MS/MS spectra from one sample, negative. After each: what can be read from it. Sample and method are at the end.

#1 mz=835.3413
(59.0125 34)
(71.0125 24)
(89.0232 16)
(134.0601 27) C6H6N4-•
(209.1176 31) C12H17O3-
(666.2297 32) C33H36N3O12-
(771.2887 47) C40H43N4O12- loss of C2H8O2
(803.3138 100) C41H47N4O13- loss of CH4O
(804.3188 21)
(835.3404 19) C42H51N4O14- (precursor)
Tentative composition C42H51N4O14-. Confidence 0.81. Energy setting: 27.5.

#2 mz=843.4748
(60.9918 21)
(61.9871 16)
(88.9868 89)
(171.1020 14) C9H15O3-
(223.1333 86) C13H19O3-
(225.1490 16) C13H21O3-
(253.0932 15) C9H17O8-
(341.2330 100) C19H33O5-
(342.2365 10)
(459.2217 11)
Tentative composition C43H71O16-. Confidence 0.63. Energy setting: 27.5.

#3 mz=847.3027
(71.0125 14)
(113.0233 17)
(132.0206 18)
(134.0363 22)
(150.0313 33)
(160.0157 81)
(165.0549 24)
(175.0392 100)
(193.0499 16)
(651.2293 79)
By mass alone: 150.0313 C6H4N3O2-. Energy setting: 27.5.

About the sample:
Species named by the depositors: Catalpa ovata
Instrument: Q Exactive
Title: Reference metabolome of Catalpa ovata, several tissues, redundant spectra removed
